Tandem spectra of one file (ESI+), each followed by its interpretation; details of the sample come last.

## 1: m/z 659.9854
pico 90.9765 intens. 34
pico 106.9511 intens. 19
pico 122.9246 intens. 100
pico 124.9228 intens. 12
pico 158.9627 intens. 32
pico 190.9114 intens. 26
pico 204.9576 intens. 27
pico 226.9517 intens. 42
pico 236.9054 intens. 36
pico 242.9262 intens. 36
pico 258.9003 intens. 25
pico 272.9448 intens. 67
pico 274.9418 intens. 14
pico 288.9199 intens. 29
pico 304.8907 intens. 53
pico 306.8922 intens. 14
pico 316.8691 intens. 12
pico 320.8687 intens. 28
Likely inorganic or metal-containing ion. tR 31 s.

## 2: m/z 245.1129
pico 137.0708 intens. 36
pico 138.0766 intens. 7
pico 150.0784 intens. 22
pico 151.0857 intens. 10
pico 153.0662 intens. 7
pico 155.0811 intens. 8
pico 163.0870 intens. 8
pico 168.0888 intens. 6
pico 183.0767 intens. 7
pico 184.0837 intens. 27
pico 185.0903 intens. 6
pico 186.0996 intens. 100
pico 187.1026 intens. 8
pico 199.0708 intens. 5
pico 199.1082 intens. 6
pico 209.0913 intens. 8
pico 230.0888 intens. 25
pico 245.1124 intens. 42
[M+H]+ of C10H16N2O5, probably Palythine, COC1=C(NCC(=O)O)CC(O)(CO)CC1=N. tR 38 s.
Peaks:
137.0708 C7H9N2O+ (C3H8O4 lost)
150.0784 C8H10N2O+•
153.0662 C7H9N2O2+ (C3H8O3 lost)
155.0811 C7H11N2O2+ (C3H6O3 lost)
163.0870 C9H11N2O+ (CH6O4 lost)
183.0767 C8H11N2O3+ (C2H6O2 lost)
184.0837 C8H12N2O3+•
199.0708 C8H11N2O4+ (C2H6O lost)
199.1082 C9H15N2O3+ (CH2O2 lost)
245.1124 C10H17N2O5+ (precursor)
Structure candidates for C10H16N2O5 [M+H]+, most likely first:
Palythine, COC1=C(NCC(=O)O)CC(O)(CO)CC1=N, p=0.81
none of these, p=0.19

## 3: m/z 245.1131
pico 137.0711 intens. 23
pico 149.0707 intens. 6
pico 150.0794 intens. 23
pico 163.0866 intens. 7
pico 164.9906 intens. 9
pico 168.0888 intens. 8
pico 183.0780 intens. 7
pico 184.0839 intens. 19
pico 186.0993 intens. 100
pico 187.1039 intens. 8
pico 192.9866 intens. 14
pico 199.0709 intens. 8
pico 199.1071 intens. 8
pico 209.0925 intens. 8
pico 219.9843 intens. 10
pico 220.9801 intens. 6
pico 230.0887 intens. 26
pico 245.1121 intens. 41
Low-mass fragments fit 137.0711 C7H9N2O+. tR 41 s.

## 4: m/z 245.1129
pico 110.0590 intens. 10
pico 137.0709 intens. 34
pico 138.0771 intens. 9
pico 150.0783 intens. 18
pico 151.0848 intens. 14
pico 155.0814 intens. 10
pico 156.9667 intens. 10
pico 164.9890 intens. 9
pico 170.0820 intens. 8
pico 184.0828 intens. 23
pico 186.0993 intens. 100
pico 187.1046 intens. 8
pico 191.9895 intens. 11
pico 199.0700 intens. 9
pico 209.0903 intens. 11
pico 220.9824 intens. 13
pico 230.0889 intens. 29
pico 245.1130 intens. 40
Low-mass fragments fit 170.0820 C8H12NO3+, 137.0709 C7H9N2O+. tR 44 s.

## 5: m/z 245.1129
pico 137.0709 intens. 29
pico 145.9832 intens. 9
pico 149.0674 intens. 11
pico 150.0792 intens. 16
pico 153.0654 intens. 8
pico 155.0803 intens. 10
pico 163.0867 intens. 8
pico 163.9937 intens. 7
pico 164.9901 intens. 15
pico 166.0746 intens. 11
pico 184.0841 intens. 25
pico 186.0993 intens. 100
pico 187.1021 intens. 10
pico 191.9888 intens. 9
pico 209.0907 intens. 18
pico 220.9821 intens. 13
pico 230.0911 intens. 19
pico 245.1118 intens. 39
Best ion formula, uncertain: C10H17N2O5+. The call may need more than this one scan. tR 46 s.

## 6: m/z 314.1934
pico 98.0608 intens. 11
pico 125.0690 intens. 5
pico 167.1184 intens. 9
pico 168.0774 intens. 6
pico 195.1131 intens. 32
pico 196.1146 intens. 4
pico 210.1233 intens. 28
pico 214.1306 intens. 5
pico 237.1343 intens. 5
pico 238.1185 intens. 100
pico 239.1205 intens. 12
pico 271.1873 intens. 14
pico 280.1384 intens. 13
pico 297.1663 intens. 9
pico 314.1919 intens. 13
Best ion formula, uncertain: C12H24N7O3+. tR 51 s.
Peaks:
98.0608 C5H8NO+
167.1184 C9H15N2O+ (C3H9N5O2 lost)
168.0774 C7H10N3O2+ (C5H14N4O lost)
210.1233 C10H16N3O2+ (C2H8N4O lost)
214.1306 C8H16N5O2+ (C4H8N2O lost)
237.1343 C11H17N4O2+ (CH7N3O lost)
271.1873 C11H23N6O2+ (HNCO lost)
314.1919 C12H24N7O3+ (precursor)
Structure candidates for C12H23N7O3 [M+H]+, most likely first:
NC(=O)NCCCC1NC(=O)C(CCCN=C(N)N)NC1=O (in silico), p=0.18
none of these, p=0.82

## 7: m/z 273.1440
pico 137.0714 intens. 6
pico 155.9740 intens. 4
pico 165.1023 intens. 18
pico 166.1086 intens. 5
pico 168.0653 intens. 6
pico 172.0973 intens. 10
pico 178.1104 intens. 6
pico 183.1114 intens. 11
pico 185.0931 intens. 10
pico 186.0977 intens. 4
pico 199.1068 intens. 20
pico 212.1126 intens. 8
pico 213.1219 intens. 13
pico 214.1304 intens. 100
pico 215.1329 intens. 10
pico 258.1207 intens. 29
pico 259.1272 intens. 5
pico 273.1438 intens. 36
Low-mass fragments fit 172.0973 C8H14NO3+, 137.0714 C7H9N2O+. tR 55 s.

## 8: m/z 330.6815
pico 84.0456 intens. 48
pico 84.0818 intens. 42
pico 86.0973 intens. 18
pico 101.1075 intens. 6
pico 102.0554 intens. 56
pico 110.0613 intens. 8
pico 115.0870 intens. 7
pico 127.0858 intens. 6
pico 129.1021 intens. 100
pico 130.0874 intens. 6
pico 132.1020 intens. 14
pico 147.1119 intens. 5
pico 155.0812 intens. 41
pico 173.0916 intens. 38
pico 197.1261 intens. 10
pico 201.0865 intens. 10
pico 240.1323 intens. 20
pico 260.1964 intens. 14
Low-mass fragments fit 115.0870 C5H11N2O+, 102.0554 C4H8NO2+, 101.1075 C5H13N2+. tR 195 s.

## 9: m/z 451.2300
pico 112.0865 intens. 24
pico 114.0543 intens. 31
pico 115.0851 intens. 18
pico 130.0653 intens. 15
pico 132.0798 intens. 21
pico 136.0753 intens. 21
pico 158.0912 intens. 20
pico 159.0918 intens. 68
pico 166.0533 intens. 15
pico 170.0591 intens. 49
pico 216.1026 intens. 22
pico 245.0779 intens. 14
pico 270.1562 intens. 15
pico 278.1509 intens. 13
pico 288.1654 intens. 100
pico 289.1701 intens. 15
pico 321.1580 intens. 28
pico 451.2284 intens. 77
Ion C20H31N6O6+, likely [M+H]+ of C20H30N6O6; structure open. A better scan would help confirm this. tR 201 s.
Peaks:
112.0865 C5H10N3+
130.0653 C9H8N+
136.0753 C8H10NO+
159.0918 C10H11N2+
166.0533 C11H6N2+•
170.0591 C9H6N4+•
216.1026 C13H14NO2+
270.1562 C11H20N5O3+ (C9H11NO3 lost)
278.1509 C14H20N3O3+ (C6H11N3O3 lost)
451.2284 C20H31N6O6+ (precursor)

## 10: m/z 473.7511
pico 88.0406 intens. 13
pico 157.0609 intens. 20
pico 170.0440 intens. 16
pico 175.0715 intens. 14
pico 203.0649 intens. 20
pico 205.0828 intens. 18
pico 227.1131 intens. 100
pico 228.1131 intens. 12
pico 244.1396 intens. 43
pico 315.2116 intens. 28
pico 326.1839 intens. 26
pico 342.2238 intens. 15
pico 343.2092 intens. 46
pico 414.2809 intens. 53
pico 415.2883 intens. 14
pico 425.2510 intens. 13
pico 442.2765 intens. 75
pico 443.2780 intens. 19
Low-mass fragments fit 157.0609 C6H9N2O3+. tR 203 s.

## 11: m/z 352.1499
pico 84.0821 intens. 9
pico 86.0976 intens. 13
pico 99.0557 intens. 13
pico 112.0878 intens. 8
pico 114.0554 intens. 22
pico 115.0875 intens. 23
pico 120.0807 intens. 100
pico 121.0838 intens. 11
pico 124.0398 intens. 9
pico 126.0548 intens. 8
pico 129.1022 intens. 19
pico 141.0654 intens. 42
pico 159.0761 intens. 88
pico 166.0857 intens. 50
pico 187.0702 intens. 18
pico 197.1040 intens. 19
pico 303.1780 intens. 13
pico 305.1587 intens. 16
[M+H]+ of C16H21N3O6; probably Asp-Ala-Phe, CC(NC(=O)C(N)CC(=O)O)C(=O)NC(Cc1ccccc1)C(=O)O or a near isomer. tR 208 s.
Peaks:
86.0976 C5H12N+
99.0557 C4H7N2O+
112.0878 C5H10N3+
114.0554 C5H8NO2+
115.0875 C5H11N2O+
120.0807 C8H10N+
124.0398 C6H6NO2+
126.0548 C6H8NO2+
129.1022 C6H13N2O+
141.0654 C6H9N2O2+
159.0761 C6H11N2O3+ (C10H11NO3 lost)
166.0857 C9H12NO2+ (C7H10N2O4 lost)
Structure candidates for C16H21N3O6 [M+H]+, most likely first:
Asp-Ala-Phe, CC(NC(=O)C(N)CC(=O)O)C(=O)NC(Cc1ccccc1)C(=O)O, p=0.72
none of these, p=0.28

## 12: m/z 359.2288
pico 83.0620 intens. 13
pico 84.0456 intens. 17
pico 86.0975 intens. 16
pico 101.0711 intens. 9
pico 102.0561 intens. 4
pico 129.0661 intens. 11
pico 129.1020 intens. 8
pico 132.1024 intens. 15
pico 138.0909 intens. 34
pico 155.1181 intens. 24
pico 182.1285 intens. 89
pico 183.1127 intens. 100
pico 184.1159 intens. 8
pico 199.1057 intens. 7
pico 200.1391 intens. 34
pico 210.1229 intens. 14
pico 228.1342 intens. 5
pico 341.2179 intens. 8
[M+H]+ of C16H30N4O5; a weak lead is Gln-Val-Leu, CC(C)CC(NC(=O)C(NC(=O)C(N)CCC(N)=O)C(C)C)C(=O)O or something close to it. tR 213 s.
Peaks:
84.0456 C4H6NO+
86.0975 C5H12N+
101.0711 C4H9N2O+
102.0561 C4H8NO2+
129.0661 C5H9N2O2+
129.1020 C6H13N2O+
132.1024 C6H14NO2+
138.0909 C8H12NO+
155.1181 C8H15N2O+
182.1285 C9H16N3O+ (C7H15NO4 lost)
183.1127 C9H15N2O2+ (C7H16N2O3 lost)
200.1391 C9H18N3O2+ (C7H13NO3 lost)
228.1342 C10H18N3O3+ (C6H13NO2 lost)
341.2179 C16H29N4O4+ (H2O lost)
Structure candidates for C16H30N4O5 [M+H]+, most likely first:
Gln-Val-Leu, CC(C)CC(NC(=O)C(NC(=O)C(N)CCC(N)=O)C(C)C)C(=O)O, p=0.37
Gln-Val-Ile, CCC(C)C(NC(=O)C(NC(=O)C(N)CCC(N)=O)C(C)C)C(=O)O, p=0.11
none of these, p=0.52

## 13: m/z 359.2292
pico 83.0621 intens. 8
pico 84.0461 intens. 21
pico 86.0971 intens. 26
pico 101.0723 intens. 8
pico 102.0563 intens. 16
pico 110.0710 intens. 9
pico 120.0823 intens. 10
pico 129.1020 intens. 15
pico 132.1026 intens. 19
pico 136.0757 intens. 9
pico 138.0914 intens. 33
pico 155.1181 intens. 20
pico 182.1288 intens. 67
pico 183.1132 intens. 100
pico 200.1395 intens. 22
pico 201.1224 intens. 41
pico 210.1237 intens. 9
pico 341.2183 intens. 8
Ion C16H31N4O5+, likely [M+H]+ of C16H30N4O5; structure open. tR 215 s.
Peaks:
86.0971 C5H12N+
110.0710 C5H8N3+
129.1020 C6H13N2O+
132.1026 C6H14NO2+
136.0757 C8H10NO+
138.0914 C8H12NO+
155.1181 C8H15N2O+
182.1288 C9H16N3O+ (C7H15NO4 lost)
183.1132 C9H15N2O2+ (C7H16N2O3 lost)
200.1395 C9H18N3O2+ (C7H13NO3 lost)
210.1237 C10H16N3O2+ (C6H15NO3 lost)
341.2183 C16H29N4O4+ (H2O lost)

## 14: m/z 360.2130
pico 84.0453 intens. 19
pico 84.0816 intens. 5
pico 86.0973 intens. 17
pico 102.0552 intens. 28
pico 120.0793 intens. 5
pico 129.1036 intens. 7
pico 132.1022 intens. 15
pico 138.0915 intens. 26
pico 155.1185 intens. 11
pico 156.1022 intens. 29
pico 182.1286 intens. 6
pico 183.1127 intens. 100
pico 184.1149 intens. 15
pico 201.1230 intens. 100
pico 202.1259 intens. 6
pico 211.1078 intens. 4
[M+H]+ of C16H29N3O6; a weak lead is Glu-Val-Leu, CC(C)CC(NC(=O)C(NC(=O)C(N)CCC(=O)O)C(C)C)C(=O)O or something close to it. tR 216 s.
Peaks:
84.0453 C4H6NO+
84.0816 C5H10N+
86.0973 C5H12N+
102.0552 C4H8NO2+
132.1022 C6H14NO2+
138.0915 C8H12NO+
155.1185 C8H15N2O+
156.1022 C8H14NO2+
182.1286 C9H16N3O+ (C7H14O5 lost)
183.1127 C9H15N2O2+ (C7H15NO4 lost)
201.1230 C9H17N2O3+ (C7H13NO3 lost)
211.1078 C10H15N2O3+ (C6H15NO3 lost)
Structure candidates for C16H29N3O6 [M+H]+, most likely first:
Glu-Val-Leu, CC(C)CC(NC(=O)C(NC(=O)C(N)CCC(=O)O)C(C)C)C(=O)O, p=0.32
Glu-Val-Ile, CCC(C)C(NC(=O)C(NC(=O)C(N)CCC(=O)O)C(C)C)C(=O)O, p=0.11
none of these, p=0.57

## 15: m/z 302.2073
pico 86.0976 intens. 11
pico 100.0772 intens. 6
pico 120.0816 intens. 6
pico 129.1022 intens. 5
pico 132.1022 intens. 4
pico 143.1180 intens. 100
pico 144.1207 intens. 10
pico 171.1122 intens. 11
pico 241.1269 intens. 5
Ion C14H28N3O4+, likely [M+H]+ of C14H27N3O4; structure open. A better scan would help confirm this. tR 218 s.
Peaks:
86.0976 C5H12N+
120.0816 C8H10N+ (C6H18N2O4 lost)
129.1022 C6H13N2O+ (C8H15NO3 lost)
132.1022 C6H14NO2+ (C8H14N2O2 lost)
143.1180 C7H15N2O+ (C7H13NO3 lost)
171.1122 C8H15N2O2+ (C6H13NO2 lost)
Structure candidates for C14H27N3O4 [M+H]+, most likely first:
Ala-Leu-Val, CC(C)CC(NC(=O)C(C)N)C(=O)NC(C(=O)O)C(C)C, p=0.11
Ala-Ile-Val, CCC(C)C(NC(=O)C(C)N)C(=O)NC(C(=O)O)C(C)C, p=0.10
Leu-Ala-Val, CC(C)CC(N)C(=O)NC(C)C(=O)NC(C(=O)O)C(C)C, p=0.03
none of these, p=0.76

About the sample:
Organism or sample type: Kyphosus vaigiensis
Mass spectrometer: maXis
Preparation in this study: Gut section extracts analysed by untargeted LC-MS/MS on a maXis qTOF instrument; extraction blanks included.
Setting: farmed
Treatment: mixed Sargassum and Gracilaria diet
Material: stomach
Dataset: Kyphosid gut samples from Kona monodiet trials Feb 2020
Tags: fish, seaweed, digestion, metabolomics
